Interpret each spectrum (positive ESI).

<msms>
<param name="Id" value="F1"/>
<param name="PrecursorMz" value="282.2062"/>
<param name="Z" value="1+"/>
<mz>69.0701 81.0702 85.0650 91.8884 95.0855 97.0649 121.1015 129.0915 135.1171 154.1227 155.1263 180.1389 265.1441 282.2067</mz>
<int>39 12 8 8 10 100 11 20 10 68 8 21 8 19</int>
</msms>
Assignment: Best ion formula, uncertain: C16H28NO3+. Eluted at 266 s.
Annotated peaks: 282.2067 precursor; 180.1389 C11H18NO+ (loss of C5H10O2); 154.1227 C9H16NO+ (loss of C7H12O2); 135.1171 C10H15+ (loss of C6H13NO3); 129.0915 C7H13O2+ (loss of C9H15NO); 121.1015 C9H13+ (loss of C7H15NO3); 97.0649 C6H9O+ (loss of C10H19NO2); 95.0855 C7H11+ (loss of C9H17NO3); 85.0650 C5H9O+ (loss of C11H19NO2); 81.0702 C6H9+; 69.0701 C5H9+

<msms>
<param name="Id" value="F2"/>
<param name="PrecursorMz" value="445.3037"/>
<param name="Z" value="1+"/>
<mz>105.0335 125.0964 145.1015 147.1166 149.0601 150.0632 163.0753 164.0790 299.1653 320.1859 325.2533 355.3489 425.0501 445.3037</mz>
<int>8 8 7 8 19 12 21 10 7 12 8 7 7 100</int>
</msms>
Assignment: Best ion formula, uncertain: C24H42N2NaO4+. Another ion of the same compound would help confirm this. Eluted at 254 s.
Annotated peaks: 445.3037 precursor; 325.2533 C23H33O+ (loss of CH9N2NaO3); 320.1859 C18H26NO4+ (loss of C6H16NNa); 163.0753 C10H11O2+; 149.0601 C9H9O2+; 147.1166 C11H15+; 145.1015 C11H13+; 125.0964 C8H13O+; 105.0335 C7H5O+

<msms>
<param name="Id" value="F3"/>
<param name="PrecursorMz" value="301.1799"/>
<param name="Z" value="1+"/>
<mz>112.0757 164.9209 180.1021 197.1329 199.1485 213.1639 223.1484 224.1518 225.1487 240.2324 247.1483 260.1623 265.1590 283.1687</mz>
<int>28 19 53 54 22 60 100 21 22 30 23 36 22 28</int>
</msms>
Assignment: Ion C19H25O3+, likely [M+H]+ of C19H24O3; structure open. Eluted at 253 s.
Annotated peaks: 283.1687 C19H23O2+ (loss of H2O); 265.1590 C19H21O+ (loss of 2 H2O); 247.1483 C19H19+ (loss of 3 H2O); 225.1487 C13H21O3+ (loss of C6H4); 223.1484 C17H19+ (loss of C2H6O3); 213.1639 C16H21+ (loss of C3H4O3); 199.1485 C15H19+ (loss of C4H6O3); 197.1329 C15H17+ (loss of C4H8O3)
Ranked candidates for C19H24O3 [M+H]+: Cc1ccc2c(c1)C=CC(C)C2CCC1CC(O)CC(=O)O1: 0.43; none of these: 0.57

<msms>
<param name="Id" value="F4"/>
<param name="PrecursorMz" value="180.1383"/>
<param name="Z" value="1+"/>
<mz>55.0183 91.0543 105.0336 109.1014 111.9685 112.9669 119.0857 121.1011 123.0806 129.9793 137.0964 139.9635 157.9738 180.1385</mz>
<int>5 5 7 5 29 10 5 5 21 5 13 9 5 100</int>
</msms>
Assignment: Best ion formula, uncertain: C11H18NO+. Possibly formed in the source. Eluted at 276 s.

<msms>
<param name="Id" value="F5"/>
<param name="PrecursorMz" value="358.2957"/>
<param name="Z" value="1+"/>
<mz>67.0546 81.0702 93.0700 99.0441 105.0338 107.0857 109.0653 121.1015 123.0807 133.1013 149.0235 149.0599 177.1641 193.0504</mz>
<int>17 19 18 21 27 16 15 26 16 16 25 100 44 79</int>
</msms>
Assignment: Best ion formula, uncertain: C20H40NO4+. This scan alone may not settle the call. Eluted at 260 s.
Annotated peaks: 177.1641 C13H21+ (loss of C7H19NO4); 149.0599 C9H9O2+; 133.1013 C10H13+; 123.0807 C8H11O+; 121.1015 C9H13+; 109.0653 C7H9O+; 107.0857 C8H11+; 105.0338 C7H5O+; 99.0441 C5H7O2+; 93.0700 C7H9+; 81.0702 C6H9+; 67.0546 C5H7+

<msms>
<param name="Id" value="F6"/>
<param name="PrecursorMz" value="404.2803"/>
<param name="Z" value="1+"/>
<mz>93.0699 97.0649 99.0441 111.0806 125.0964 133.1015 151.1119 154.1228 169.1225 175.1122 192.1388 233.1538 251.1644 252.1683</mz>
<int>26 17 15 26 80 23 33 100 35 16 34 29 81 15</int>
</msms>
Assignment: Best ion formula, uncertain: C24H38NO4+. Class: Steroids and steroid derivatives. Eluted at 274 s.
Annotated peaks: 251.1644 C15H23O3+ (loss of C9H15NO); 233.1538 C15H21O2+ (loss of C9H17NO2); 192.1388 C12H18NO+; 175.1122 C12H15O+; 169.1225 C10H17O2+; 154.1228 C9H16NO+; 151.1119 C10H15O+; 133.1015 C10H13+; 125.0964 C8H13O+; 111.0806 C7H11O+; 99.0441 C5H7O2+; 97.0649 C6H9O+; 93.0699 C7H9+
Ranked candidates for C24H34O4 [M+NH4]+: Medroxyprogesterone acetate, CC(=O)OC1(C(C)=O)CCC2C3CC(C)C4=CC(=O)CCC4(C)C3CCC21C: 0.26; CC(=O)OCC=C1CCC2C3CC(C)C4=CC(=O)CCC4(C)C3C(O)CC12C: 0.03; none of these: 0.71

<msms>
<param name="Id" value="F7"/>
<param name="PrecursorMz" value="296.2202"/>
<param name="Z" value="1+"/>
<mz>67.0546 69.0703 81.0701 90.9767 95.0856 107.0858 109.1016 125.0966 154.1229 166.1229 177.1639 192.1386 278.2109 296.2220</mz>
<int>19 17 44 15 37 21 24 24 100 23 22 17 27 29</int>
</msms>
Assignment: Neutral losses: H2O to 278.2109. Small ions: 166.1229 C10H16NO+, 154.1229 C9H16NO+, 95.0856 C7H11+, 81.0701 C6H9+, 69.0703 C5H9+, 67.0546 C5H7+. Formula: undetermined. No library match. Eluted at 262 s.

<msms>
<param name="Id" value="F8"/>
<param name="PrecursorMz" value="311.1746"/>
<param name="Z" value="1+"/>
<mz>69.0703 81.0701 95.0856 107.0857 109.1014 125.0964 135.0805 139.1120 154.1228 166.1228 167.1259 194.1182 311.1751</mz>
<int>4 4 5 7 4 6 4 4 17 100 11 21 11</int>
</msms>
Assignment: Small ions: 166.1228 C10H16NO+, 154.1228 C9H16NO+, 125.0964 C8H13O+, 107.0857 C8H11+. Candidate ion formulas, none certain: C19H23N2O2+, score 0.13. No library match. Eluted at 264 s.

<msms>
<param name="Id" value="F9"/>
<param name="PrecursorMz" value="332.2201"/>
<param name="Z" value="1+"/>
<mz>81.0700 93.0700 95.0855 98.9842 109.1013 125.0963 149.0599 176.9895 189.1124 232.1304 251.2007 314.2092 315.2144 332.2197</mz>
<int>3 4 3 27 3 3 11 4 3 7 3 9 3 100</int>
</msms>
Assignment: Best ion formula, uncertain: C18H31NNaO3+. Another ion of the same compound would help confirm this. Eluted at 278 s.
Annotated peaks: 332.2197 precursor; 314.2092 C18H29NNaO2+ (loss of H2O); 251.2007 C16H27O2+ (loss of C2H4NNaO); 232.1304 C12H19NNaO2+ (loss of C6H12O); 149.0599 C9H9O2+ (loss of C9H22NNaO); 125.0963 C8H13O+; 109.1013 C8H13+; 95.0855 C7H11+; 93.0700 C7H9+; 81.0700 C6H9+

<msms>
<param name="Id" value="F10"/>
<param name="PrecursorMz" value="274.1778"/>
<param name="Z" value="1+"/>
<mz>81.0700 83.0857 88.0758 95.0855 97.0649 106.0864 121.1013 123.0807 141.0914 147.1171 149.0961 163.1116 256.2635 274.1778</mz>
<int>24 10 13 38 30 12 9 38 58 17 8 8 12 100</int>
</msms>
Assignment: Ion C15H25NNaO2+, likely [M+Na]+ of C15H25NO2; structure open. Another ion of the same compound would help confirm this. Eluted at 279 s.
Annotated peaks: 274.1778 precursor; 163.1116 C11H15O+ (loss of C4H10NNaO); 149.0961 C10H13O+ (loss of C5H12NNaO); 147.1171 C11H15+ (loss of C4H10NNaO2); 141.0914 C8H13O2+ (loss of C7H12NNa); 123.0807 C8H11O+ (loss of C7H14NNaO); 121.1013 C9H13+ (loss of C6H12NNaO2); 106.0864 C4H12NO2+ (loss of C11H13Na); 97.0649 C6H9O+ (loss of C9H16NNaO); 95.0855 C7H11+ (loss of C8H14NNaO2); 88.0758 C4H10NO+ (loss of C11H15NaO); 83.0857 C6H11+ (loss of C9H14NNaO2); 81.0700 C6H9+ (loss of C9H16NNaO2)

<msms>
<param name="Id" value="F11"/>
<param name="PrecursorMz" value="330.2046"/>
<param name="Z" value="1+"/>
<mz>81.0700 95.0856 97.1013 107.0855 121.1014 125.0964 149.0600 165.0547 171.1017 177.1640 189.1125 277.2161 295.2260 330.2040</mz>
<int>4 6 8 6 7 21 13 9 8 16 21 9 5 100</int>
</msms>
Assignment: Best ion formula, uncertain: C18H29NNaO3+. Another ion of the same compound would help confirm this. Eluted at 262 s.
Annotated peaks: 330.2040 precursor; 277.2161 C18H29O2+ (loss of NNaO); 177.1640 C13H21+ (loss of C5H8NNaO3); 171.1017 C9H15O3+ (loss of C9H14NNa); 165.0547 C9H9O3+ (loss of C9H20NNa); 149.0600 C9H9O2+ (loss of C9H20NNaO); 125.0964 C8H13O+; 121.1014 C9H13+; 107.0855 C8H11+; 97.1013 C7H13+; 95.0856 C7H11+; 81.0700 C6H9+

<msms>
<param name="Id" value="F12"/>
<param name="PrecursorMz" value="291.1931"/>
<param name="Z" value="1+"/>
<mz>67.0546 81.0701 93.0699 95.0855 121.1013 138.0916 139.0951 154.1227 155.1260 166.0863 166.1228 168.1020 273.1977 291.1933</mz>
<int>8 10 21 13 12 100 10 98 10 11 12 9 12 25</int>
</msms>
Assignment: The ion is C16H28NaO3+. Another ion of the same compound would help confirm this. Much of the strong signal is not assigned to this ion. Eluted at 266 s.

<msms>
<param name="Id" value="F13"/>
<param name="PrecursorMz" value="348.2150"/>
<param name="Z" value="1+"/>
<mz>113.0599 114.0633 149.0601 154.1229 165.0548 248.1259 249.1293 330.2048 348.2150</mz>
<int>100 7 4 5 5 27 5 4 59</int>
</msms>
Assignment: Best ion formula, uncertain: C18H31NNaO4+. Eluted at 260 s.
Annotated peaks: 348.2150 precursor; 330.2048 C18H29NNaO3+ (loss of H2O); 248.1259 C12H19NNaO3+ (loss of C6H12O); 165.0548 C9H9O3+ (loss of C9H22NNaO); 154.1229 C9H16NO+ (loss of C9H15NaO3); 149.0601 C9H9O2+ (loss of C9H22NNaO2); 113.0599 C6H9O2+

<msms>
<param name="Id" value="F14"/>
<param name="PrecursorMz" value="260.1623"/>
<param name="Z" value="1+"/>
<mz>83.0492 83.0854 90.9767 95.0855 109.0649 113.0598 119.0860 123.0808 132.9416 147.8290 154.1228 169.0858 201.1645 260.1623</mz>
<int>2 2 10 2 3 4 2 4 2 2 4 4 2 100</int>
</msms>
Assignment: The ion is C14H23NNaO2+. Another ion of the same compound would help confirm this. Eluted at 252 s.
Annotated peaks: 260.1623 precursor; 154.1228 C9H16NO+ (loss of C5H7NaO); 123.0808 C8H11O+ (loss of C6H12NNaO); 119.0860 C9H11+ (loss of C5H12NNaO2); 113.0598 C6H9O2+ (loss of C8H14NNa); 109.0649 C7H9O+ (loss of C7H14NNaO); 95.0855 C7H11+ (loss of C7H12NNaO2); 83.0854 C6H11+ (loss of C8H12NNaO2); 83.0492 C5H7O+ (loss of C9H16NNaO)

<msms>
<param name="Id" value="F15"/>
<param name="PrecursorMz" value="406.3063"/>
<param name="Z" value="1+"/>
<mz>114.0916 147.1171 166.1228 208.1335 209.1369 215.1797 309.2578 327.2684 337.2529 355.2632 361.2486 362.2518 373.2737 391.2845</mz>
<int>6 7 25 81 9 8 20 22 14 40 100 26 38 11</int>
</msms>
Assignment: Best ion formula, uncertain: C23H40N3O3+. Eluted at 269 s.
Annotated peaks: 391.2845 C22H37N3O3+•; 373.2737 C22H35N3O2+•; 361.2486 C21H33N2O3+ (loss of C2H7N); 355.2632 C22H33N3O+•; 215.1797 C16H23+ (loss of C7H17N3O3); 208.1335 C12H18NO2+ (loss of C11H22N2O); 166.1228 C10H16NO+; 147.1171 C11H15+; 114.0916 C6H12NO+
